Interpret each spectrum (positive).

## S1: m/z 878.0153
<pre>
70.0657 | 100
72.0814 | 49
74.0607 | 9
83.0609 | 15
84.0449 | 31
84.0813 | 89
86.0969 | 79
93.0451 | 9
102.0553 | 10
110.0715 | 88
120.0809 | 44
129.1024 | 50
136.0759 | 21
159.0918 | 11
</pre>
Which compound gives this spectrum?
Small ions: 120.0809 C8H10N+, 86.0969 C5H12N+, 84.0813 C5H10N+, 72.0814 C4H10N+, 70.0657 C4H8N+. Often a marker: 120.0809 (phenylalanine immonium), 86.0969 (leucine or isoleucine immonium), 84.0813 (lysine or pipecolate immonium); isomers are possible. RT 5.9 min.

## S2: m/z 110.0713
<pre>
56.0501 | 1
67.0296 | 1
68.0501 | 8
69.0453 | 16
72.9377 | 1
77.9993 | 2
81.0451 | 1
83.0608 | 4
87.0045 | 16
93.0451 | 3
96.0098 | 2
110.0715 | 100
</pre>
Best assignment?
Neutral losses: NH3 to 93.0451, HCN to 83.0608. Ion formula C5H8N3+; adduct and structure open. RT 4.8 min.

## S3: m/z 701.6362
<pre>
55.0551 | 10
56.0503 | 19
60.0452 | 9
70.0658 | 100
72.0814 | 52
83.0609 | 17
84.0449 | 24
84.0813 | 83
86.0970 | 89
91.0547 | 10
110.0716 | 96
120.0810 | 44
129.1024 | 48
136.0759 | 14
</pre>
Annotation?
Small ions: 120.0810 C8H10N+, 86.0970 C5H12N+, 84.0813 C5H10N+, 72.0814 C4H10N+, 70.0658 C4H8N+. Often a marker: 120.0810 (phenylalanine immonium), 86.0970 (leucine or isoleucine immonium), 84.0813 (lysine or pipecolate immonium); isomers are possible. RT 6.1 min.

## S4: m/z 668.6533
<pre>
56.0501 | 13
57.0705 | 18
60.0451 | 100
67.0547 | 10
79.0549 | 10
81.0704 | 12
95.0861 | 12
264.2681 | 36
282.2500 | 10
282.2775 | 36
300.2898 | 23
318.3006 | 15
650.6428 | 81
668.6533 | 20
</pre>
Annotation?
Tentatively the lipid Cer 42:0;O3 (C42H85NO4, [M+H]+). RT 5.4 min.

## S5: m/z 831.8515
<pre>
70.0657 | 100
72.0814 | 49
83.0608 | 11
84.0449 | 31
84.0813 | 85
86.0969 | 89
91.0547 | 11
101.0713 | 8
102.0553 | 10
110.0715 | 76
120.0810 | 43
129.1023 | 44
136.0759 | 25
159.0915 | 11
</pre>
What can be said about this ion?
Small ions: 110.0715 C5H8N3+, 86.0969 C5H12N+, 84.0813 C5H10N+, 72.0814 C4H10N+, 70.0657 C4H8N+. Often a marker: 110.0715 (histidine immonium), 86.0969 (leucine or isoleucine immonium), 84.0813 (lysine or pipecolate immonium); isomers are possible. RT 5.9 min.

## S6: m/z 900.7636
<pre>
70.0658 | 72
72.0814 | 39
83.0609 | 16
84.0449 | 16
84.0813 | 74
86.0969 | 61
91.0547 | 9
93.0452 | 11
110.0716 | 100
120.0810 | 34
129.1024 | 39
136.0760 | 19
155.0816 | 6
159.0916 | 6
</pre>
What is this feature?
Small ions: 120.0810 C8H10N+, 86.0969 C5H12N+, 84.0813 C5H10N+, 72.0814 C4H10N+, 70.0658 C4H8N+. Often a marker: 120.0810 (phenylalanine immonium), 86.0969 (leucine or isoleucine immonium), 84.0813 (lysine or pipecolate immonium); isomers are possible. RT 6.0 min.

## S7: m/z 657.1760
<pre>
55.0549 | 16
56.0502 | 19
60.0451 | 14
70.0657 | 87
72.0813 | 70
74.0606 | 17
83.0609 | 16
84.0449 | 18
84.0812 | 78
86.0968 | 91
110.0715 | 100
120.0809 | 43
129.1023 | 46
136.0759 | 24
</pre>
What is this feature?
Small ions: 110.0715 C5H8N3+, 86.0968 C5H12N+, 84.0812 C5H10N+, 72.0813 C4H10N+, 70.0657 C4H8N+. Often a marker: 110.0715 (histidine immonium), 86.0968 (leucine or isoleucine immonium), 84.0812 (lysine or pipecolate immonium); isomers are possible. RT 5.9 min.

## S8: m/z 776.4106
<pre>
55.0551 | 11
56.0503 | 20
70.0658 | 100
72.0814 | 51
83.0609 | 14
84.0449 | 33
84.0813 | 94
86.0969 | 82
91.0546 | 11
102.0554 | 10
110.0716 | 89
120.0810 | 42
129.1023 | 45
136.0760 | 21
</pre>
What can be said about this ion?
Small ions: 120.0810 C8H10N+, 86.0969 C5H12N+, 84.0813 C5H10N+, 72.0814 C4H10N+, 70.0658 C4H8N+. Often a marker: 120.0810 (phenylalanine immonium), 86.0969 (leucine or isoleucine immonium), 84.0813 (lysine or pipecolate immonium); isomers are possible. RT 6.0 min.

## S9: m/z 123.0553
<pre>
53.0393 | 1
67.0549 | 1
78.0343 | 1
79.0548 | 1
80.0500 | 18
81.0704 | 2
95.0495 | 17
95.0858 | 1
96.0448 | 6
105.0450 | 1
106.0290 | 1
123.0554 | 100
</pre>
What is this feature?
Neutral losses: HCN to 96.0448, HNCO to 80.0500. Tentatively Nicotinamide, NC(=O)c1cccnc1 or a related isomer (C6H6N2O, [M+H]+). RT 6.7 min.
Possible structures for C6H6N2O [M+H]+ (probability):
Nicotinamide, NC(=O)c1cccnc1, p=0.42
other, p=0.58

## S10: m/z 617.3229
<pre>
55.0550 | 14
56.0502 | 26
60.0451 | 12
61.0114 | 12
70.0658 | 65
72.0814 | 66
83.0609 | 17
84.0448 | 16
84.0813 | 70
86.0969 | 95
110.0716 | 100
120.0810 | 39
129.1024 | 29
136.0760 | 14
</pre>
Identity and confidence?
Small ions: 120.0810 C8H10N+, 86.0969 C5H12N+, 84.0813 C5H10N+, 72.0814 C4H10N+, 70.0658 C4H8N+. Often a marker: 120.0810 (phenylalanine immonium), 86.0969 (leucine or isoleucine immonium), 84.0813 (lysine or pipecolate immonium); isomers are possible. Candidate ion formulas, none certain: C24H49N4O14+ (93% of fragment height). RT 6.0 min.

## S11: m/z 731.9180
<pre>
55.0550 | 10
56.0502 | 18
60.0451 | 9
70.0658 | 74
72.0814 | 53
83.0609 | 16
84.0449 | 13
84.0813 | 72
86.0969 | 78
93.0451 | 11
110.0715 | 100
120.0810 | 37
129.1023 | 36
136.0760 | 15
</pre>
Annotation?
Small ions: 120.0810 C8H10N+, 86.0969 C5H12N+, 84.0813 C5H10N+, 72.0814 C4H10N+, 70.0658 C4H8N+. Often a marker: 120.0810 (phenylalanine immonium), 84.0813 (lysine or pipecolate immonium), 70.0658 (proline immonium); isomers are possible. RT 6.0 min.

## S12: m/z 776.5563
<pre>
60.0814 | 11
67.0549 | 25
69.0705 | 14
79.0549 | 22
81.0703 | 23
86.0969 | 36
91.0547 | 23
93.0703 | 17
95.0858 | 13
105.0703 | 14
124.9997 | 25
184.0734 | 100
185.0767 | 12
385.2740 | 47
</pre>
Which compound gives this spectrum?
Tentative composition C45H79NO7P+. RT 4.6 min.

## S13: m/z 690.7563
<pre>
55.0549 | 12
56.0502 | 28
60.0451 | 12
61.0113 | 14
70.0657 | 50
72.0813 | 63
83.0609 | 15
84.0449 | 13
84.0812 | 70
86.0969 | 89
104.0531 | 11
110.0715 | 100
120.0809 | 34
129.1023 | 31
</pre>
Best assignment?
Small ions: 110.0715 C5H8N3+, 86.0969 C5H12N+, 84.0812 C5H10N+, 72.0813 C4H10N+, 70.0657 C4H8N+. Often a marker: 110.0715 (histidine immonium), 86.0969 (leucine or isoleucine immonium), 84.0812 (lysine or pipecolate immonium); isomers are possible. Candidate ion formulas, none certain: C46H96N3+ (71% of fragment height). RT 5.9 min.

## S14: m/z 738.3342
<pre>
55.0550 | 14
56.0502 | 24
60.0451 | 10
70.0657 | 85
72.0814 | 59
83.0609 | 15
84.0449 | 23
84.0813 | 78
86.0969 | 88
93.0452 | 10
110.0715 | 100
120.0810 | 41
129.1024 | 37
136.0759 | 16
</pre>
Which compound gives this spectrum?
Small ions: 110.0715 C5H8N3+, 86.0969 C5H12N+, 84.0813 C5H10N+, 72.0814 C4H10N+, 70.0657 C4H8N+. Often a marker: 110.0715 (histidine immonium), 86.0969 (leucine or isoleucine immonium), 84.0813 (lysine or pipecolate immonium); isomers are possible. RT 5.9 min.

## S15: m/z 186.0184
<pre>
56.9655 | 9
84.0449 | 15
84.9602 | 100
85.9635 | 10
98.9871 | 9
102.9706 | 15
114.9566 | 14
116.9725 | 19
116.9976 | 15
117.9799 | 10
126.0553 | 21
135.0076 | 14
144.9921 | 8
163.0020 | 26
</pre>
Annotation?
Not annotated. RT 6.3 min.

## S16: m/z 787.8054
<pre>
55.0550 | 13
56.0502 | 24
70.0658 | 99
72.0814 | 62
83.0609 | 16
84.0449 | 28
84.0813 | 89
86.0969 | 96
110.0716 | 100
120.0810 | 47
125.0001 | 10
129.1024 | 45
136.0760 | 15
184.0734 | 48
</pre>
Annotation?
Small ions: 120.0810 C8H10N+, 86.0969 C5H12N+, 84.0813 C5H10N+, 72.0814 C4H10N+, 70.0658 C4H8N+. Often a marker: 120.0810 (phenylalanine immonium), 84.0813 (lysine or pipecolate immonium), 70.0658 (proline immonium); isomers are possible. RT 6.0 min.

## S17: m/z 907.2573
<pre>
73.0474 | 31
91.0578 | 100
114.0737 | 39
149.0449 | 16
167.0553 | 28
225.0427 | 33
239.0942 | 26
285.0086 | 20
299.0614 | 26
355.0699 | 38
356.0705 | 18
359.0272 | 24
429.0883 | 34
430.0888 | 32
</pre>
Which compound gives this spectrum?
Likely siloxane background ion. RT 5.1 min.

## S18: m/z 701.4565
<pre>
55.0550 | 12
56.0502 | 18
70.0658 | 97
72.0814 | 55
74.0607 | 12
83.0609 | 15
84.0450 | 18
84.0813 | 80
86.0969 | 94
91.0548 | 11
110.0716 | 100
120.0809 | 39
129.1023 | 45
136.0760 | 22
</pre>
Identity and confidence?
Small ions: 120.0809 C8H10N+, 86.0969 C5H12N+, 84.0813 C5H10N+, 72.0814 C4H10N+, 70.0658 C4H8N+. Often a marker: 120.0809 (phenylalanine immonium), 86.0969 (leucine or isoleucine immonium), 84.0813 (lysine or pipecolate immonium); isomers are possible. Candidate ion formulas, none certain: C43H59F2N4O2+ (100% of fragment height). RT 6.1 min.

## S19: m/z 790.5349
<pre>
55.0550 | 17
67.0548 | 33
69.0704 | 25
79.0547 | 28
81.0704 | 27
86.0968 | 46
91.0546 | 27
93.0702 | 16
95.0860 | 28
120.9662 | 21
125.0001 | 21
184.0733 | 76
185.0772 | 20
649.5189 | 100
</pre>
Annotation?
Neutral losses: C2H8NO4P to 649.5189. Ion formula C45H77NO8P+; adduct and structure open. RT 5.3 min.

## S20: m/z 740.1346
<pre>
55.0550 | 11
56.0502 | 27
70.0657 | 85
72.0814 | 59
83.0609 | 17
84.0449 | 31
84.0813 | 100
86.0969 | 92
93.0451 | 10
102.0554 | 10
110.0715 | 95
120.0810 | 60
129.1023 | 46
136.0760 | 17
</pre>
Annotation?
Small ions: 120.0810 C8H10N+, 86.0969 C5H12N+, 84.0813 C5H10N+, 72.0814 C4H10N+, 70.0657 C4H8N+. Often a marker: 120.0810 (phenylalanine immonium), 86.0969 (leucine or isoleucine immonium), 84.0813 (lysine or pipecolate immonium); isomers are possible. RT 5.9 min.

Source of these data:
Source: Golden Syrian hamster
Mass spectrometer: Q Exactive Plus
Health: infected with Leishmania donovani
Method: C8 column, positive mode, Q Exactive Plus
Treatment: antibiotics
Material: gut
Study: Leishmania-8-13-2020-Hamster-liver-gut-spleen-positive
